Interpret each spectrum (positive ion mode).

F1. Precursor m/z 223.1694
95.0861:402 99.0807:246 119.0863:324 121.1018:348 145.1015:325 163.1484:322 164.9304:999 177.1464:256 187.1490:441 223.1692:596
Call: Ion formula probably C14H23O2+. The spectrum may be mixed. tR 1354 s. Collision energy 25.
Fragment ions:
- 95.0861: C7H11+
- 99.0807: C6H11O+
- 119.0863: C9H11+
- 121.1018: C9H13+
- 145.1015: C11H13+ (C3H10O2 lost)
- 163.1484: C12H19+ (C2H4O2 lost)
- 187.1490: C14H19+ (2 H2O lost)
- 223.1692: C14H23O2+ (precursor)
Possible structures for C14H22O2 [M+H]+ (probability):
- CC1(O)CCC2CCC(=O)C3C(C21)C3(C)C: 0.11
- 5-[(4-propan-2-ylcyclohexen-1-yl)methyl]oxolan-2-one, CC(C)C1CC=C(CC2CCC(=O)O2)CC1: 0.08
- CC(C)C1CCC2(C)CC(=O)C3CCC12O3: 0.06
- Norketoagarofuran, CC1(C)OC23CC1CCC2(C)CCCC3=O: 0.05
- C=C1CCC2C(CC2(C)C)C(=O)CCC1O: 0.04
- none of these: 0.66

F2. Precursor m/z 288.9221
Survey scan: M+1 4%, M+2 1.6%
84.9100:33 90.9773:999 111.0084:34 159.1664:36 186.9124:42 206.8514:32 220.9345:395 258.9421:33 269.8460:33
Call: Reads as inorganic or metal-containing ion. tR 1354 s. Collision energy 25.

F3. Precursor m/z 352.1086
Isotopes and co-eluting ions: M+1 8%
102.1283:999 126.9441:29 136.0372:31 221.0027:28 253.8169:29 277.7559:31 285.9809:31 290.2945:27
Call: By mass alone: 102.1283 C6H16N+. Ranked ion formulas (unconfirmed): C9H22NO13+ (score 0.35, explains 61%). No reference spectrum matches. tR 1354 s. Collision energy 25.

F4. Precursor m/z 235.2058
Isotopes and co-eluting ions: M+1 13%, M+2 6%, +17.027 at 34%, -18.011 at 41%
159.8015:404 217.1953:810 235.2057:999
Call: The ion is C16H27O+. A better scan would help confirm this. tR 1355 s. Collision energy 25.
Fragment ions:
- 217.1953: C16H25+ (H2O lost)
- 235.2057: C16H27O+ (precursor)

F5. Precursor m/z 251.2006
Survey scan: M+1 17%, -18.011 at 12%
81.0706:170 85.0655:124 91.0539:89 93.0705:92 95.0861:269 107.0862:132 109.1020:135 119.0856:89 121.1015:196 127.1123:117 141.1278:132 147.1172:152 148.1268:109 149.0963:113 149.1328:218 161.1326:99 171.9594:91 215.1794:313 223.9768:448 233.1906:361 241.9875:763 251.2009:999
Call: The ion is C16H27O2+. tR 1356 s. Collision energy 25.
Fragment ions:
- 81.0706: C6H9+
- 85.0655: C5H9O+
- 91.0539: C7H7+
- 93.0705: C7H9+
- 95.0861: C7H11+
- 107.0862: C8H11+
- 109.1020: C8H13+
- 119.0856: C9H11+
- 121.1015: C9H13+
- 127.1123: C8H15O+
- 141.1278: C9H17O+
- 147.1172: C11H15+
- 149.0963: C10H13O+
- 149.1328: C11H17+
- 161.1326: C12H17+ (C4H10O2 lost)
- 233.1906: C16H25O+ (H2O lost)
- 251.2009: C16H27O2+ (precursor)

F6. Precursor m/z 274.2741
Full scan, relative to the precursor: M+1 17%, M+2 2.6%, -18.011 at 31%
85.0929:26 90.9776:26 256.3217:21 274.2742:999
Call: Ion formula probably C16H36NO2+. tR 1356 s. Collision energy 25.

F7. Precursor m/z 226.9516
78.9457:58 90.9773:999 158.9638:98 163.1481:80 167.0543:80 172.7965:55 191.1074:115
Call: Probably not a sample metabolite as such: salt cluster ion, C3HO4F3Na3+. tR 1356 s. Collision energy 25.

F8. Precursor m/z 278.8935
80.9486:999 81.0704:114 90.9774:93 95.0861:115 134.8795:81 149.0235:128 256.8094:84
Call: Reads as inorganic or metal-containing ion. A better scan would help confirm this. The spectrum may be mixed. tR 1357 s. Collision energy 25.

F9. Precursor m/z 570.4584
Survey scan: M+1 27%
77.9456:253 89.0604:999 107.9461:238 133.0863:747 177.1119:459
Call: Ion formula probably C29H64NO9+. tR 1357 s. Collision energy 25.
Fragment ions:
- 89.0604: C4H9O2+
- 133.0863: C6H13O3+
Possible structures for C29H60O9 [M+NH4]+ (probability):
- CCCCCCCCCCCCCOCCOCCOCCOCCOCCOCCOCCOCCO: 0.07
- CCCCCCCOCCOCCOCCOCCOCCOCCOCCOCCOCCCCCC: 0.03
- CCCCCCCCOCCOCCOCCOCCOCCOCCOCCOCCOCCCCC: 0.03
- none of these: 0.87

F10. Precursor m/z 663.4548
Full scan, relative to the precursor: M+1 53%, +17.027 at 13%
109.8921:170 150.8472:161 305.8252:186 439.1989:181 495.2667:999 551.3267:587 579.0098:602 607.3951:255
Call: The ion is C42H64O4P+. A better scan would help confirm this. tR 1357 s. Collision energy 25.

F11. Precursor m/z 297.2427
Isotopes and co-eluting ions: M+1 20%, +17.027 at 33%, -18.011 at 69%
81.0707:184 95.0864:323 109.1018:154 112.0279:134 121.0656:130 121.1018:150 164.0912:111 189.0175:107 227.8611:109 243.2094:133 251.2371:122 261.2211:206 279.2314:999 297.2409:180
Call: The ion is C18H33O3+. A better scan would help confirm this. tR 1358 s. Collision energy 25.

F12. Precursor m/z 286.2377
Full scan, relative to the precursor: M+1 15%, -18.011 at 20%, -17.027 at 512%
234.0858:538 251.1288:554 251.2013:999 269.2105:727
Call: The ion is C16H32NO3+. tR 1358 s. Collision energy 25.

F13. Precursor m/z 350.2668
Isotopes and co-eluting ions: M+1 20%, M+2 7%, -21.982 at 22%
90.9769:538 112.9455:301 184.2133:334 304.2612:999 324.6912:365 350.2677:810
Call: The ion is C19H37NNaO3+. A better scan would help confirm this. tR 1358 s. Collision energy 25.

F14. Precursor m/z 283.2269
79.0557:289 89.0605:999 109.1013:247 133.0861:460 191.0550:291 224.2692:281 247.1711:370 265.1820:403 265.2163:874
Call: Ion formula probably C17H31O3+. The spectrum may be mixed. tR 1358 s. Collision energy 25.

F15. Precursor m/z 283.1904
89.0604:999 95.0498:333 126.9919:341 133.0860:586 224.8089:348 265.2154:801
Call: Ion formula probably C16H27O4+. A better scan would help confirm this. The spectrum may be mixed. tR 1359 s. Collision energy 25.
Fragment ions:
- 95.0498: C6H7O+

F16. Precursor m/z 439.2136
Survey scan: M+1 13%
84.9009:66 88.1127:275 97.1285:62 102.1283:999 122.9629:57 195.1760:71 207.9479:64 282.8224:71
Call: By mass alone: 102.1283 C6H16N+, 88.1127 C5H14N+. No formula scored well. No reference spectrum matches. tR 1359 s. Collision energy 25.

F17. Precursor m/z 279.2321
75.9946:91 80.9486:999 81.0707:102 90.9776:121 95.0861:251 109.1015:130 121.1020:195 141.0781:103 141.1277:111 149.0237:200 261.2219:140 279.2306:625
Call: By mass alone: 141.1277 C9H17O+, 121.1020 C9H13+, 109.1015 C8H13+, 95.0861 C7H11+, 81.0707 C6H9+. No formula scored well. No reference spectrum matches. The spectrum may be mixed. tR 1359 s. Collision energy 25.

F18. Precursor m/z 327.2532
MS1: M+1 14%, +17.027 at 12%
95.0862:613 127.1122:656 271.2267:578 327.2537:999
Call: Ion formula probably C19H35O4+. tR 1360 s. Collision energy 25.
Fragment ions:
- 95.0862: C7H11+
- 127.1122: C8H15O+
- 327.2537: C19H35O4+ (precursor)

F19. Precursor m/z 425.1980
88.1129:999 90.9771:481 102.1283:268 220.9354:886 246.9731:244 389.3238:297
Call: By mass alone: 102.1283 C6H16N+, 88.1129 C5H14N+. No formula scored well. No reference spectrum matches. The spectrum may be mixed. tR 1360 s. Collision energy 25.

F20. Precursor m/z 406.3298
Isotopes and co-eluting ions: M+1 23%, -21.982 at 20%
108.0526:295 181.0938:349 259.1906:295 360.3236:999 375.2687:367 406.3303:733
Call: Ion formula probably C23H45NNaO3+. A better scan would help confirm this. tR 1360 s. Collision energy 25.

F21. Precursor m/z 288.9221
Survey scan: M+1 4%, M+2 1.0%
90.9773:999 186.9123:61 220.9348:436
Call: Reads as inorganic or metal-containing ion. A better scan would help confirm this. tR 1361 s. Collision energy 25.

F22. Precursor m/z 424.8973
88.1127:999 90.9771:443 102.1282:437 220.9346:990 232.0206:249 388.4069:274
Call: Reads as inorganic or metal-containing ion. The spectrum may be mixed. tR 1361 s. Collision energy 25.

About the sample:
Instrument: Thermo Q Exactive Orbitrap
Run type: pooled QC
Method: positive ion mode
Run details: sample source: Renal cancer cells (RCC4) Factor Value[Ion; material: Renal cancer cells (RCC4); chromatography: Reversed phase; ACQUITY UPLC CSH C18 (150 x 2.1mm,1.7um)
Project: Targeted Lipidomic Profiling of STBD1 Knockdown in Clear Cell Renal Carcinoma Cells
